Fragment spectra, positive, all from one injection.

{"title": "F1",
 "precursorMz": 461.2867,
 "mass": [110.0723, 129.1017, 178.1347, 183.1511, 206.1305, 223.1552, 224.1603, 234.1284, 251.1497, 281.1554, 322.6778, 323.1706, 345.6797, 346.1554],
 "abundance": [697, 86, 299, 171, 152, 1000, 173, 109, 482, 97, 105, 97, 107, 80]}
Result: Best ion formula, uncertain: C23H37N6O4+. RT = 195 s.
Peak assignments: 323.1706 C15H23N4O4+; 251.1497 C12H19N4O2+; 234.1284 C17H16N+; 223.1552 C11H19N4O+; 206.1305 C13H18O2+•; 178.1347 C10H16N3+; 129.1017 C6H13N2O+

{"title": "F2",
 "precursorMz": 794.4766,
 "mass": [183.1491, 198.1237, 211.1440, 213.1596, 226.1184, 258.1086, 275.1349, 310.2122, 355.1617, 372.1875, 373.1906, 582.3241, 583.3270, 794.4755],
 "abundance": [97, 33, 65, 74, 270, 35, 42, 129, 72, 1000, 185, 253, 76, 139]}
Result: Tentatively CCC(C)C(NC(=O)C1CCCN1C(=O)C(CC(C)C)NC(=O)C(N)C(C)C)C(=O)N1CCCC1C(=O)NC(CCC(N)=O)C(=O)NC(CCC(N)=O)C(=O)O or a related isomer (C37H63N9O10, [M+H]+). Likely class: Polypeptides. RT = 193 s.
Ranked candidates for C37H63N9O10 [M+H]+: CCC(C)C(NC(=O)C1CCCN1C(=O)C(CC(C)C)NC(=O)C(N)C(C)C)C(=O)N1CCCC1C(=O)NC(CCC(N)=O)C(=O)NC(CCC(N)=O)C(=O)O, p=0.28; CCC(C)C(NC(=O)C(N)C(C)C)C(=O)N1CCCC1C(=O)NC(C(=O)N1CCCC1C(=O)NC(CCC(N)=O)C(=O)NC(CCC(N)=O)C(=O)O)C(C)CC (in silico), p=0.04; not listed, p=0.68
Peak assignments: 794.4755 C37H64N9O10+ (precursor); 582.3241 C26H44N7O8+; 310.2122 C16H28N3O3+; 275.1349 C10H19N4O5+; 226.1184 C10H16N3O3+; 213.1596 C11H21N2O2+; 211.1440 C11H19N2O2+; 183.1491 C10H19N2O+

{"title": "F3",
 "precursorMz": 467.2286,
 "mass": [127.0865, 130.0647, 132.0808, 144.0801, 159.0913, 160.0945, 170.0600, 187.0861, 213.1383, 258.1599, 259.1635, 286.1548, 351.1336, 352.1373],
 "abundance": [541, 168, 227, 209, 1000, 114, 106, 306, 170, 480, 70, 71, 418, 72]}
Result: Likely CC(C)C(N)C(=O)NC(Cc1c[nH]c2ccccc12)C(=O)NC(Cc1ccc(O)cc1)C(=O)O or a close isomer (C25H30N4O5, [M+H]+). Likely class: Polypeptides. RT = 197 s.
Ranked candidates for C25H30N4O5 [M+H]+: CC(C)C(N)C(=O)NC(Cc1c[nH]c2ccccc12)C(=O)NC(Cc1ccc(O)cc1)C(=O)O, p=0.74; not listed, p=0.26
Peak assignments: 351.1336 C20H19N2O4+; 286.1548 C16H20N3O2+; 258.1599 C15H20N3O+; 213.1383 C14H17N2+; 187.0861 C11H11N2O+; 170.0600 C11H8NO+; 159.0913 C10H11N2+; 144.0801 C10H10N+; 132.0808 C9H10N+; 130.0647 C9H8N+; 127.0865 C6H11N2O+

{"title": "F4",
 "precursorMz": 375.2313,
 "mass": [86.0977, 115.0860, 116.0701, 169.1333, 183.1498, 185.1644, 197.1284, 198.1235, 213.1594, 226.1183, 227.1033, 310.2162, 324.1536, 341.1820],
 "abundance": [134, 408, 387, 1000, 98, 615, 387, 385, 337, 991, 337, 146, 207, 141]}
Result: Fragments with one fitting formula: 116.0701 C5H10NO2+, 115.0860 C5H11N2O+. No confident formula. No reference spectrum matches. RT = 202 s

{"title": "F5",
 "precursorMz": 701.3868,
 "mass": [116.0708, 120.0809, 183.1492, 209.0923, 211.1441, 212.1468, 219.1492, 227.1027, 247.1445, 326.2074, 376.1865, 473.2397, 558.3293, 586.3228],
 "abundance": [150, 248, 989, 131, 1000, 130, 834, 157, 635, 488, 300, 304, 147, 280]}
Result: Fragments with one fitting formula: 120.0809 C8H10N+, 116.0708 C5H10NO2+. Often a marker: 120.0809 (phenylalanine immonium); isomers are possible. Formula candidates: C41H51F2N4O4+ (score 0.39, explains 97%); C38H52F3N4O5+ (score 0.21, explains 97%). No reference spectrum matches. RT = 213 s

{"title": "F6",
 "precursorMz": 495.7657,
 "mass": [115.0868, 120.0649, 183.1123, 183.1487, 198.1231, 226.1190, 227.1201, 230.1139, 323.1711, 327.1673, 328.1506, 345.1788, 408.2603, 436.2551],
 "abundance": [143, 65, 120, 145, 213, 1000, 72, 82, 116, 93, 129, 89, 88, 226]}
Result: Fragments with one fitting formula: 120.0649 C4H10NO3+, 115.0868 C5H11N2O+. No confident formula. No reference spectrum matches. RT = 198 s

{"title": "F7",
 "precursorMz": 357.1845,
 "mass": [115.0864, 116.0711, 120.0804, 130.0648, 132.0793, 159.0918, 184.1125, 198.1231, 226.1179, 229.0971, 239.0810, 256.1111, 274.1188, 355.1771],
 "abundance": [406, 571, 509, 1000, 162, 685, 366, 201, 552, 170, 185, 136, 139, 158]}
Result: Fragments with one fitting formula: 159.0918 C10H11N2+, 130.0648 C9H8N+, 120.0804 C8H10N+, 116.0711 C5H10NO2+, 115.0864 C5H11N2O+. Often a marker: 159.0918 (tryptophan immonium), 130.0648 (indole methylene), 120.0804 (phenylalanine immonium); isomers are possible. No confident formula. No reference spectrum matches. RT = 207 s

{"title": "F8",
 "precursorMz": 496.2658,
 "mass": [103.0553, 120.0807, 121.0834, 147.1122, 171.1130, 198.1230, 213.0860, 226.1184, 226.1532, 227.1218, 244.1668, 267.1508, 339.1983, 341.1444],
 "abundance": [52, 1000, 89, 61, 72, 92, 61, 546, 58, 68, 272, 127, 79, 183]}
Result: Fragments with one fitting formula: 171.1130 C8H15N2O2+, 147.1122 C6H15N2O2+, 120.0807 C8H10N+. Often a marker: 120.0807 (phenylalanine immonium); isomers are possible. No confident formula. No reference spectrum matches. RT = 205 s

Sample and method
Sample origin: Homo sapiens
MS platform: maXis
Study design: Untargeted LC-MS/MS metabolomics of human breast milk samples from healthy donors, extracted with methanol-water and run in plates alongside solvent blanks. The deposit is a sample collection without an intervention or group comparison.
Extract: methanol-water (4:1)
Material: breast milk
Clinical group: healthy
Method: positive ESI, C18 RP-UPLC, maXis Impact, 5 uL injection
